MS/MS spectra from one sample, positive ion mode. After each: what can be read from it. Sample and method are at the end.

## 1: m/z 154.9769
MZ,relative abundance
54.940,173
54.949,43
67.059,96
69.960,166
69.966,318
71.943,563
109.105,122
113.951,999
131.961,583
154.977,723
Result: Likely inorganic or metal-containing ion. Estimated probability 0.80. Observed at 9.6 min.

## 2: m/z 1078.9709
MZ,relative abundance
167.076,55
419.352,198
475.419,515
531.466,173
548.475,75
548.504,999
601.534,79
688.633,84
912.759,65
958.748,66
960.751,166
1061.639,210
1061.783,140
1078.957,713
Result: Tentative composition C70H128NO6+. This ion alone may not settle the call. Observed at 8.3 min.

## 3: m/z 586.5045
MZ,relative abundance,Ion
59.063,46,
88.113,768,
311.293,53,C20H39O2+
327.254,79,C19H35O4+
383.313,53,
397.301,47,
413.269,63,
425.363,100,C26H49O4+
482.242,38,
551.503,45,
569.431,120,
569.549,26,
586.503,999,C34H68NO6+ precursor
Result: Tentative composition C34H68NO6+. This scan alone may not settle the call. Estimated probability 0.73. Observed at 9.0 min.

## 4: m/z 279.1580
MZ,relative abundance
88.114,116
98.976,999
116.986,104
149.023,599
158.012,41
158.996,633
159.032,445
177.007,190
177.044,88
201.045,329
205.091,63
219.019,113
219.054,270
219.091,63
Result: Likely calcium adduct ion: CaC10H27N2O4+. Estimated probability 0.73. Observed at 8.5 min.

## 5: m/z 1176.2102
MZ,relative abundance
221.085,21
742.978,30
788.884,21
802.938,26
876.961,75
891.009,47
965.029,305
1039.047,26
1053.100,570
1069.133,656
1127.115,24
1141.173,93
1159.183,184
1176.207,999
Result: Precursor loses NH3 to 1159.183, H2O + NH3 to 1141.173. Observed at 8.7 min.

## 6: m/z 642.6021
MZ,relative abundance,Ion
341.305,243,C21H41O3+
607.566,999,C39H75O4+ loss of H2O + NH3
642.603,108,C39H80NO5+ precursor
Result: Tentative composition C39H80NO5+. Observed at 8.9 min.

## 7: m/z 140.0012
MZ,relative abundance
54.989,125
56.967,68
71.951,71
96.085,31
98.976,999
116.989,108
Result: Likely inorganic or metal-containing ion. Estimated probability 0.80. Observed at 8.6 min.

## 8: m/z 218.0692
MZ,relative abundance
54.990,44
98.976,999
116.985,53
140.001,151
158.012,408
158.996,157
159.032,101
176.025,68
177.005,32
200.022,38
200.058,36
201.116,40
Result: Likely calcium adduct ion: CaC7H16NO4+. Estimated probability 0.62. Observed at 8.9 min.

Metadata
Method: positive mode
Run type: pooled QC
Data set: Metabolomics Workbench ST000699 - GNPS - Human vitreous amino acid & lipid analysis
